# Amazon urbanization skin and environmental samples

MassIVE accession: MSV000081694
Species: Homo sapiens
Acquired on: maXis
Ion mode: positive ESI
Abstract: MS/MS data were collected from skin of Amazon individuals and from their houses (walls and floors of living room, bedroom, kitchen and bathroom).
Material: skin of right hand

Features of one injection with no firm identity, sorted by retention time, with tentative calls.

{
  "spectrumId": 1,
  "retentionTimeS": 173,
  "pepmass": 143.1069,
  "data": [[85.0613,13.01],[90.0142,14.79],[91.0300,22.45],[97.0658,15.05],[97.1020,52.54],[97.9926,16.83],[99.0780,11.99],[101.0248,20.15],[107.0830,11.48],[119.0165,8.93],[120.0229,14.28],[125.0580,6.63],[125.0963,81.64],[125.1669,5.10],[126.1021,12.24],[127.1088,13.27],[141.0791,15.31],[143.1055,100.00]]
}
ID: Ion C8H15O2+, likely [M+H]+ of C8H14O2; structure open.

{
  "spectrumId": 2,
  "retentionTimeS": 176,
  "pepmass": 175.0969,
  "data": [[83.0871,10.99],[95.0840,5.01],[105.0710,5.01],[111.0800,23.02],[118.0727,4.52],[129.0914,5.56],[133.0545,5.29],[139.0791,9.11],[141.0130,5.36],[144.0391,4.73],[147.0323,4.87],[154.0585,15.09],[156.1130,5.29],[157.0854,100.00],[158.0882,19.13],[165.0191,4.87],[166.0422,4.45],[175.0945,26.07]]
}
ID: Ion C8H15O4+, likely [M+H]+ of C8H14O4; structure open. A better scan would help confirm this.
Peak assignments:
  111.0800 C7H11O+ (CH2O2 + H2O lost)
  129.0914 C7H13O2+ (CH2O2 lost)
  157.0854 C8H13O3+ (H2O lost)
  175.0945 C8H15O4+ (precursor)

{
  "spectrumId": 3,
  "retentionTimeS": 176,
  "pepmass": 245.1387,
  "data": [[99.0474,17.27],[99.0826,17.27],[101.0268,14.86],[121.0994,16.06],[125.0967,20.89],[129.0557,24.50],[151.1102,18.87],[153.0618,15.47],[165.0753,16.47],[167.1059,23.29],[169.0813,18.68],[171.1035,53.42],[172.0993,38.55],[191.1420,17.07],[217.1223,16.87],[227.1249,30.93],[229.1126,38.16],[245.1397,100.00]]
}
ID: Ion formula probably C12H21O5+. This ion alone may not settle the call. Some main peaks are unassigned, so the spectrum may be mixed.

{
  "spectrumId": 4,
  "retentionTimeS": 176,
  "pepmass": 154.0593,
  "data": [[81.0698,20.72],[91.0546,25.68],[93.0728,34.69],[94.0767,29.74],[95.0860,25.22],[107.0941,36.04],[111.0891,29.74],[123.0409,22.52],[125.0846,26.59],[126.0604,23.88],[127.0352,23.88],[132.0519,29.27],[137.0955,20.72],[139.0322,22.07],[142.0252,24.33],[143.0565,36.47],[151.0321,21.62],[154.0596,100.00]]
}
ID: Unknown.

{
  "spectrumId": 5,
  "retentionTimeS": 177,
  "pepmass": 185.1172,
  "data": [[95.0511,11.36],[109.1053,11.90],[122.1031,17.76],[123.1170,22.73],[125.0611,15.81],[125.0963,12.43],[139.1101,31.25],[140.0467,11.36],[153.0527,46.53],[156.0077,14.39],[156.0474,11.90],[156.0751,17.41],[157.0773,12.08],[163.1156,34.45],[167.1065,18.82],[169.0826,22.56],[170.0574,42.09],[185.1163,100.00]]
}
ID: Ion C10H17O3+, likely [M+H]+ of C10H16O3; structure open.

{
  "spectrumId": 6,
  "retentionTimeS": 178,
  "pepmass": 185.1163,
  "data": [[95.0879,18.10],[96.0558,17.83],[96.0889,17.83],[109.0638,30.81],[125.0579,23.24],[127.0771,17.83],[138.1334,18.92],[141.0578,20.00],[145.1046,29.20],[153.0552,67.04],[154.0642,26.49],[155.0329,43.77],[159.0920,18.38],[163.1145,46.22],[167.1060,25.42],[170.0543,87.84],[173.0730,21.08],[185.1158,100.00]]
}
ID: Ion formula probably C10H17O3+. A better scan would help confirm this. Some main peaks are unassigned, so the spectrum may be mixed.

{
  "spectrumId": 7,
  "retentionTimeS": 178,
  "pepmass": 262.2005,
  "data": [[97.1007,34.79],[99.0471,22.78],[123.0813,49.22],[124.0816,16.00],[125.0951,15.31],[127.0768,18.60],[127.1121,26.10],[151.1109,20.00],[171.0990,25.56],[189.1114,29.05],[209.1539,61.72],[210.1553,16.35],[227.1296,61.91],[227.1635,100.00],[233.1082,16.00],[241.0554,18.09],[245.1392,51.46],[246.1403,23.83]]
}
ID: Ion formula probably C13H28NO4+. Some main peaks are unassigned, so the spectrum may be mixed.

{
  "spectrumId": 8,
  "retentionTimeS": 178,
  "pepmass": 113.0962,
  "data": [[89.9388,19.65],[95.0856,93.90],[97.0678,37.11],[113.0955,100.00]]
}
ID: Ion C7H13O+, likely [M+H]+ of C7H12O; structure open.
Candidates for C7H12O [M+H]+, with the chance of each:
  2-methylcyclohexanone, CC1CCCCC1=O, p=0.25
  5-Methyl-5-hexen-2-one, C=C(C)CCC(C)=O, p=0.07
  not listed, p=0.68
Peak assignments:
  95.0856 C7H11+ (H2O lost)
  113.0955 C7H13O+ (precursor)

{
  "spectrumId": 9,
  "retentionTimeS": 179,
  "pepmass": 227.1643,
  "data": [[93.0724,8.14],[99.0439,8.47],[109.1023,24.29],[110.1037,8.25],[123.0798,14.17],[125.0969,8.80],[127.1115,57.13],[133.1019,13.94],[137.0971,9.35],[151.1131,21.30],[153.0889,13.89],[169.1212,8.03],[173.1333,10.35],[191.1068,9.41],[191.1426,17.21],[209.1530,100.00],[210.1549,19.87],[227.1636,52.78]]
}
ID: Ion C13H23O3+, likely [M+H]+ of C13H22O3; structure open.
Candidates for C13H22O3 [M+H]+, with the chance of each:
  6,6-dimethyl-2,5,10-undecanetrione, CC(=O)CCCC(C)(C)C(=O)CCC(C)=O, p=0.19
  not listed, p=0.81
Peak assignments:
  99.0439 C5H7O2+
  123.0798 C8H11O+
  125.0969 C8H13O+
  127.1115 C8H15O+
  133.1019 C10H13+ (C3H10O3 lost)
  137.0971 C9H13O+ (C4H10O2 lost)
  169.1212 C10H17O2+ (C3H6O lost)
  173.1333 C13H17+ (3 H2O lost)
  191.1426 C13H19O+ (2 H2O lost)
  209.1530 C13H21O2+ (H2O lost)
  227.1636 C13H23O3+ (precursor)

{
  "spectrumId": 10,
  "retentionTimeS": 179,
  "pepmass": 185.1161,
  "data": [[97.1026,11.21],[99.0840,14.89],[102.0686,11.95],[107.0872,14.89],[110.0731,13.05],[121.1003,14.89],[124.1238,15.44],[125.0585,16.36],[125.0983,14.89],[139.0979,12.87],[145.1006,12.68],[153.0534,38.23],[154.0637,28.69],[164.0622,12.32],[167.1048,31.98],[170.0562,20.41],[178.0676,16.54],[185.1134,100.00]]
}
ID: Mass differences fit H2O to 167.1048, CH2O2 + H2O to 121.1003.

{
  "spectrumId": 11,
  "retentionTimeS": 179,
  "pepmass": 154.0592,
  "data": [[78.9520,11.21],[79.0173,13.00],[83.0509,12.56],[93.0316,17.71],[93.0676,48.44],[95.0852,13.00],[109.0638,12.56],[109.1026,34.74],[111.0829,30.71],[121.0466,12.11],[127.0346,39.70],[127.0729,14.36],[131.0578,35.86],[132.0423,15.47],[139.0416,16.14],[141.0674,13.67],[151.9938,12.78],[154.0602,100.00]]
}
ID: Fragments with one fitting formula: 79.0173 C5H3O+.

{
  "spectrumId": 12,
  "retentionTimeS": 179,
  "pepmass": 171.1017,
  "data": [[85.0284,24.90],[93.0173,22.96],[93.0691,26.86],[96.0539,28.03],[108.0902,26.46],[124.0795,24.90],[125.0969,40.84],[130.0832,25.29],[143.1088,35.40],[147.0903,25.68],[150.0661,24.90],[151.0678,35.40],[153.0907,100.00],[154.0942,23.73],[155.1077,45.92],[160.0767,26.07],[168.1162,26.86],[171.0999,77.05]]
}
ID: Mass differences fit H2O to 153.0907, CH2O2 to 125.0969. Tentative formulas, best first: C9H15O3+ (score 0.84, explains 35%). Assuming C9H15O3+: fragments: 153.0907 C9H13O2+, 125.0969 C8H13O+, 93.0691 C7H9+, 85.0284 C4H5O2+.

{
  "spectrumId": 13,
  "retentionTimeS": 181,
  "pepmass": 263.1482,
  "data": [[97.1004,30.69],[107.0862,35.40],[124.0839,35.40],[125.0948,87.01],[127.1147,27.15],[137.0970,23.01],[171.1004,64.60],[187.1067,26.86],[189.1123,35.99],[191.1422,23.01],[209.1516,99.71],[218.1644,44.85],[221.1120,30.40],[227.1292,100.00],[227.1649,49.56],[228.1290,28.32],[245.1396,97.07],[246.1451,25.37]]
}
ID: Ion formula probably C12H23O6+. Some main peaks are unassigned, so the spectrum may be mixed.

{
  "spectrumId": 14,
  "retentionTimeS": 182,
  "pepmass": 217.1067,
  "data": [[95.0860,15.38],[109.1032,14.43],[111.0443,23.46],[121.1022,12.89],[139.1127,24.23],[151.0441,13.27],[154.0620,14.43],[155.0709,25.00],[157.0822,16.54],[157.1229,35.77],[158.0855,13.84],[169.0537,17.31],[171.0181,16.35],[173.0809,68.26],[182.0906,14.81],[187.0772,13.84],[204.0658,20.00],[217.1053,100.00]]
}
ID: Ion formula probably C10H17O5+. The call may need more than this one scan.

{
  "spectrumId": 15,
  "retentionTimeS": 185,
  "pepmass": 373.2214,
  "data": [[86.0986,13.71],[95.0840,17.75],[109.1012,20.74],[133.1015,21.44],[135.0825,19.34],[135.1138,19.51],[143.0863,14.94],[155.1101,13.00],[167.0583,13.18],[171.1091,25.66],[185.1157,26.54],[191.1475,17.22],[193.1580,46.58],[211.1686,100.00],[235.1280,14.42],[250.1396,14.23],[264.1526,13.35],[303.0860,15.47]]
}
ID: Ion C19H33O7+, likely [M+H]+ of C19H32O7; structure open. Some main peaks are unassigned, so the spectrum may be mixed.

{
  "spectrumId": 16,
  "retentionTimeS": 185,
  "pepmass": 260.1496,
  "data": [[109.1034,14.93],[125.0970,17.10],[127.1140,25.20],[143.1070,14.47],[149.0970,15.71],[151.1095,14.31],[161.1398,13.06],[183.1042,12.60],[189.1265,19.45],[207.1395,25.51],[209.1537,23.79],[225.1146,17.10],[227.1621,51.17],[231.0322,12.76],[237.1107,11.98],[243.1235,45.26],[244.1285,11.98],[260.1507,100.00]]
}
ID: Mass differences fit NH3 to 243.1235. Fragments with one fitting formula: 125.0970 C8H13O+.

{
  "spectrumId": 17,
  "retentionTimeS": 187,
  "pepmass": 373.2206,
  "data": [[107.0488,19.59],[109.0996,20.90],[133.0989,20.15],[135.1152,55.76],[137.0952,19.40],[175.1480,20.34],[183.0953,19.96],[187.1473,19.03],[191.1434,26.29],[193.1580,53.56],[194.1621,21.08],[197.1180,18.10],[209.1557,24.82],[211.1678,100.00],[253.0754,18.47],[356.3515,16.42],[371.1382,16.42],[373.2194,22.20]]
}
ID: Ion formula probably C19H33O7+. A better scan would help confirm this.

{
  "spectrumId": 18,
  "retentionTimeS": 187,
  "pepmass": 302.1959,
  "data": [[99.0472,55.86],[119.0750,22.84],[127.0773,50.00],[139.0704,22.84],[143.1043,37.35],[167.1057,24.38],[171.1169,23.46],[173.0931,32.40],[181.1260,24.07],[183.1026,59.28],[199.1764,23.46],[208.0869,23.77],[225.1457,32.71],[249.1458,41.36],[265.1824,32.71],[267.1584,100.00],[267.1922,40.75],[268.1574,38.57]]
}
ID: Ion formula probably C15H28NO5+. Some main peaks are unassigned, so the spectrum may be mixed.

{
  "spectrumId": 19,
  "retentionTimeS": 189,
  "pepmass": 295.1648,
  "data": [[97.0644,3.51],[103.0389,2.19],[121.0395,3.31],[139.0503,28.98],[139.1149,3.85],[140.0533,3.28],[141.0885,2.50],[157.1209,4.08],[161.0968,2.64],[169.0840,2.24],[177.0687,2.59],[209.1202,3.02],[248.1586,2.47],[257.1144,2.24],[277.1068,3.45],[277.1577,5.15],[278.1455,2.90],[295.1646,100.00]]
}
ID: Tentative formulas, best first: C15H23N2O4+ (score 0.58, explains 49%). Top candidate: [M+H]+ of C15H22N2O4. Assuming C15H23N2O4+: fragment formulas: 177.0687 C14H9+, 161.0968 C11H13O+, 139.0503 C6H7N2O2+, 121.0395 C6H5N2O+, 103.0389 C4H7O3+, 97.0644 C6H9O+.

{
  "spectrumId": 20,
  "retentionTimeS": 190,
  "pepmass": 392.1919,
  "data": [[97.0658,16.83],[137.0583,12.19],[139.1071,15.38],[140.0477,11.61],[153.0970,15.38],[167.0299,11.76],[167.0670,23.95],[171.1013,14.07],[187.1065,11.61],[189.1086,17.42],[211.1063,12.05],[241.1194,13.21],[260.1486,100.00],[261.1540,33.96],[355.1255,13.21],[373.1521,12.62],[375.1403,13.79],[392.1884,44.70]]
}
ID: Mass differences fit C5H8O4 to 260.1486. Fragments with one fitting formula: 97.0658 C6H9O+.

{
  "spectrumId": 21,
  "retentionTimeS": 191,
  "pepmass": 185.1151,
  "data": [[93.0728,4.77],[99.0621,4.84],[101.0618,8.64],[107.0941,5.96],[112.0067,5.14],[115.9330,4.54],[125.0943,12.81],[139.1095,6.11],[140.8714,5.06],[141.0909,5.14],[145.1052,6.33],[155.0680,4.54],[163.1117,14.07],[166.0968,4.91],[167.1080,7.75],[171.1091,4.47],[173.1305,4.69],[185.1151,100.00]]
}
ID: Ion formula C8H18NaO3+; adduct and structure open. This ion alone may not settle the call.

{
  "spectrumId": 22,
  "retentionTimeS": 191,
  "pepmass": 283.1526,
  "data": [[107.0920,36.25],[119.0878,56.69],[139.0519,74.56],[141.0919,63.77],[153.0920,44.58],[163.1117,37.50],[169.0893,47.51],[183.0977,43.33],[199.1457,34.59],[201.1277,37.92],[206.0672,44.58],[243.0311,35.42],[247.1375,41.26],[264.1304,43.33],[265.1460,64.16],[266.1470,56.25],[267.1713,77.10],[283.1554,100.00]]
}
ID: Ion formula probably C15H23O5+. The call may need more than this one scan. Some main peaks are unassigned, so the spectrum may be mixed.

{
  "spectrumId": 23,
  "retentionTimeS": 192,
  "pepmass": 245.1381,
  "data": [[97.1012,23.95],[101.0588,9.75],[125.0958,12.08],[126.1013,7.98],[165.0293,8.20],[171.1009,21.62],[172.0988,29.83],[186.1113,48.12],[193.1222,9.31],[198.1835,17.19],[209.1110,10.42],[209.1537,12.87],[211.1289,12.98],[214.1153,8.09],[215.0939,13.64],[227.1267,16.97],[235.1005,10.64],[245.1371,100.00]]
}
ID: Ion formula C12H21O5+; adduct and structure open. A better scan would help confirm this.

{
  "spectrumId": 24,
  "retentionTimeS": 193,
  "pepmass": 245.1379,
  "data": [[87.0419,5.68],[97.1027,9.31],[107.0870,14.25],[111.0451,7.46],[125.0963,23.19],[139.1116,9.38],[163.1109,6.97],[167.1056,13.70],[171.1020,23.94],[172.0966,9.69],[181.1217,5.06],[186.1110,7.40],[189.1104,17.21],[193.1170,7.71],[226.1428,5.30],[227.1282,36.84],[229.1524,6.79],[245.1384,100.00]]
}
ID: Ion formula C12H21O5+; adduct and structure open.

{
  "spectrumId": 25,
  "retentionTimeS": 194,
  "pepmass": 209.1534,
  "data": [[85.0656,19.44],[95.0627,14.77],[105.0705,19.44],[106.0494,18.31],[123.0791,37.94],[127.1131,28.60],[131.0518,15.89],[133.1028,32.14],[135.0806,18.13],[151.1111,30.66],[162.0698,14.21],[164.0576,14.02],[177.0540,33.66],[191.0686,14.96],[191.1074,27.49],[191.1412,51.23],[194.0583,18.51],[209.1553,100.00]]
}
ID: Fragments with one fitting formula: 105.0705 C8H9+, 85.0656 C5H9O+.
